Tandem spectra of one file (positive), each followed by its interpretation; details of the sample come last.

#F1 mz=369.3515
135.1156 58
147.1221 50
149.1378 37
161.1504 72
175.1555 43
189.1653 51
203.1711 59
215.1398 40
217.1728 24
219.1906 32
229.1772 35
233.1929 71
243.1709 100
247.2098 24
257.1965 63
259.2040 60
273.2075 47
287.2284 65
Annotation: Best ion formula, uncertain: C27H45+. This scan alone may not settle the call. Much of the strong signal is not assigned to this ion. RT 29.1 min.

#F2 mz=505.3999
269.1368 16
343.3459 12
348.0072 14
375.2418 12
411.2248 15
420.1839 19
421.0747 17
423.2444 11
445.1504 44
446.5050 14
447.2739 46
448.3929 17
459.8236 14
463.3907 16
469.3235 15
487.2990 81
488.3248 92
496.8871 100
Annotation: Best ion formula, uncertain: C30H53N2O4+. This scan alone may not settle the call. Much of the strong signal is not assigned to this ion. RT 29.1 min.

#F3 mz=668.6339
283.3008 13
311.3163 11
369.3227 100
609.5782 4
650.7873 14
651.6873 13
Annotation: Composition C45H82NO2+; not identified further. This scan alone may not settle the call. RT 29.1 min.

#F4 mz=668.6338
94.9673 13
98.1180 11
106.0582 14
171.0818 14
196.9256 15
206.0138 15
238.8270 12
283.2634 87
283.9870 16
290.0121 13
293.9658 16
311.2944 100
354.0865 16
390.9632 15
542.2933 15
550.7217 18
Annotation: Tentatively the lipid CE 18:1 (C45H78O2, [M+NH4]+). RT 29.3 min.

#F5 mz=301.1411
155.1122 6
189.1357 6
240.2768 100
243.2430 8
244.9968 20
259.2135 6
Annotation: Composition C16H22NaO4+; not identified further. Another ion of the same compound would help confirm this. RT 29.4 min.

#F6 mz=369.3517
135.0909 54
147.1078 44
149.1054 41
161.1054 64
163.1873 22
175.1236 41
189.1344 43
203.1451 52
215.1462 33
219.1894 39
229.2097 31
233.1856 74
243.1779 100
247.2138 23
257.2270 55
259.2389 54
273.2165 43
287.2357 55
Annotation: Composition C27H45+; not identified further. This scan alone may not settle the call. Much of the strong signal is not assigned to this ion. RT 29.4 min.

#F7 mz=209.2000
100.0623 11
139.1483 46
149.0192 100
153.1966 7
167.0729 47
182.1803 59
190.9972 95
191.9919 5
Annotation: Likely siloxane background ion. This scan alone may not settle the call. RT 29.4 min.

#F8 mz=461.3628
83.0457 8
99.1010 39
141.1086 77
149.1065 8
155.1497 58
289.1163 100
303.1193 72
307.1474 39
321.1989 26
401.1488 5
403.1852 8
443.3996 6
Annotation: Best ion formula, uncertain: C29H49O4+. Another ion of the same compound would help confirm this. Much of the strong signal is not assigned to this ion. RT 29.5 min.

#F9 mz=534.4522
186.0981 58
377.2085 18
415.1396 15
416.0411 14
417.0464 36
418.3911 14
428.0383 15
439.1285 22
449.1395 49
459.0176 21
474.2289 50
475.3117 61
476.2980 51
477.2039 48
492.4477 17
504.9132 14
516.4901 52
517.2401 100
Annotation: Best ion formula, uncertain: C33H60NO4+. This scan alone may not settle the call. Much of the strong signal is not assigned to this ion. RT 29.6 min.

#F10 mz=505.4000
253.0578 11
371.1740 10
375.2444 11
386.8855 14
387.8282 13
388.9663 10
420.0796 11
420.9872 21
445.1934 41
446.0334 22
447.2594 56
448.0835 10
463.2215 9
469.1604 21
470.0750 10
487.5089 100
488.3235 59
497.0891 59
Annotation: Best ion formula, uncertain: C30H53N2O4+. This scan alone may not settle the call. Much of the strong signal is not assigned to this ion. RT 29.7 min.

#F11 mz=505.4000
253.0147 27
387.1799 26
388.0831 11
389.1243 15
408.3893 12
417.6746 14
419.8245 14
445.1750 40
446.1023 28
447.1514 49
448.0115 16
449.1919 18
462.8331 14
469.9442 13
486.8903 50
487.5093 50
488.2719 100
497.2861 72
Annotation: Best ion formula, uncertain: C30H53N2O4+. This scan alone may not settle the call. Much of the strong signal is not assigned to this ion. RT 29.9 min.

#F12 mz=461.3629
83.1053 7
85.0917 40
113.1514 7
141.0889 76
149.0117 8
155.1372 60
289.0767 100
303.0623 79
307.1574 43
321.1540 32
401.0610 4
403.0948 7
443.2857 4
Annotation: Best ion formula, uncertain: C29H49O4+. Another ion of the same compound would help confirm this. Much of the strong signal is not assigned to this ion. RT 29.9 min.

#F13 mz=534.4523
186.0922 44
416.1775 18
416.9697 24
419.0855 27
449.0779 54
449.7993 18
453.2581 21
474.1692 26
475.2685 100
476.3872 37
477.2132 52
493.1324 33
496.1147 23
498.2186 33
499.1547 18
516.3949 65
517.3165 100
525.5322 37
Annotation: Best ion formula, uncertain: C33H60NO4+. This scan alone may not settle the call. RT 30.0 min.

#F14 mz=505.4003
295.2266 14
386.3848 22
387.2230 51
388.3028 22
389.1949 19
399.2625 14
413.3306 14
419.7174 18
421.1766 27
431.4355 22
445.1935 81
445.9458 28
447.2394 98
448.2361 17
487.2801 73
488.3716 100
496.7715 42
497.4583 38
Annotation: Best ion formula, uncertain: C30H53N2O4+. This scan alone may not settle the call. Much of the strong signal is not assigned to this ion. RT 30.0 min.

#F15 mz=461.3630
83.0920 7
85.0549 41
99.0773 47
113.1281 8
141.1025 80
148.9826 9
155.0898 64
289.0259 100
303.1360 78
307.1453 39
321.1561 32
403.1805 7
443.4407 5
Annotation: Best ion formula, uncertain: C29H49O4+. Another ion of the same compound would help confirm this. Much of the strong signal is not assigned to this ion. RT 30.1 min.

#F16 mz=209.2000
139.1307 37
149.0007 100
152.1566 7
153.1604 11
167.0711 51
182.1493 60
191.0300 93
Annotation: Likely siloxane background ion. This scan alone may not settle the call. RT 30.1 min.

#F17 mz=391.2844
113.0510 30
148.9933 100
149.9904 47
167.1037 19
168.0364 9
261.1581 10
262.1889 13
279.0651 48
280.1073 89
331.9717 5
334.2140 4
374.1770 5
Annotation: Best ion formula, uncertain: C24H39O4+. This scan alone may not settle the call. Much of the strong signal is not assigned to this ion. RT 30.3 min.

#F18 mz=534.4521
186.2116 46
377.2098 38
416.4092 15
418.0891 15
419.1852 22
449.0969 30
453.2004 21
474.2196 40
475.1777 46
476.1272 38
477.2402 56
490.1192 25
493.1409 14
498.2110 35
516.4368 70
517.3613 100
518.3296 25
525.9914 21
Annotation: Best ion formula, uncertain: C33H60NO4+. RT 30.3 min.

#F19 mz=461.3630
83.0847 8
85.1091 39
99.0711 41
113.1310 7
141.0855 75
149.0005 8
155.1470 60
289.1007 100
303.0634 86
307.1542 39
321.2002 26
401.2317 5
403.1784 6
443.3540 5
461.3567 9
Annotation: Best ion formula, uncertain: C29H49O4+. Another ion of the same compound would help confirm this. Much of the strong signal is not assigned to this ion. RT 30.4 min.

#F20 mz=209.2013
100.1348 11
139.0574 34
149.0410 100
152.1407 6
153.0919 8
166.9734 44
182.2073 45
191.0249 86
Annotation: Likely siloxane background ion. This scan alone may not settle the call. RT 30.5 min.

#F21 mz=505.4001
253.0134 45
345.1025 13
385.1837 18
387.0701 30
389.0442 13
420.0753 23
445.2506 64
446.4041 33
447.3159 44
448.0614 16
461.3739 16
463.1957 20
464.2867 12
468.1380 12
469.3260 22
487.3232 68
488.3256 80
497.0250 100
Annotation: Best ion formula, uncertain: C30H53N2O4+. This scan alone may not settle the call. Much of the strong signal is not assigned to this ion. RT 30.6 min.

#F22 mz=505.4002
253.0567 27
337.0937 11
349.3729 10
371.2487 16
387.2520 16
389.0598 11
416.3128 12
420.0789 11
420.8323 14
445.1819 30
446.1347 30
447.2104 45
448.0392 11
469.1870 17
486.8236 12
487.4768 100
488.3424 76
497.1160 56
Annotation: Best ion formula, uncertain: C30H53N2O4+. This scan alone may not settle the call. RT 30.7 min.

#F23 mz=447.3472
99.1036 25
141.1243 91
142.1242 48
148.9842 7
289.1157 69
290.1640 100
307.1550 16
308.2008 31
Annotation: Best ion formula, uncertain: C28H47O4+. This scan alone may not settle the call. Much of the strong signal is not assigned to this ion. RT 30.8 min.

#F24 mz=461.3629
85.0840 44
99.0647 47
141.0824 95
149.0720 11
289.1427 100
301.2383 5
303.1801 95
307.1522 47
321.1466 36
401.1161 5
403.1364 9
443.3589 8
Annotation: Best ion formula, uncertain: C29H49O4+. Another ion of the same compound would help confirm this. Much of the strong signal is not assigned to this ion. RT 30.8 min.

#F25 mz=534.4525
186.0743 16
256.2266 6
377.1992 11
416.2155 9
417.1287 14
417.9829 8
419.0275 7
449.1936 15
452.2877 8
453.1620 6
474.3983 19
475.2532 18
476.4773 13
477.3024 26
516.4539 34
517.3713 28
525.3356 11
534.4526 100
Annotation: Best ion formula, uncertain: C33H60NO4+. This scan alone may not settle the call. RT 30.8 min.

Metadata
Species: Homo sapiens
Acquired on: LTQ Velos ETD
Sample metadata: method: LC-MS/MS lipidomics, positive mode; material: cerebrospinal fluid; clinical group: reference population, no known metabolic disease
Data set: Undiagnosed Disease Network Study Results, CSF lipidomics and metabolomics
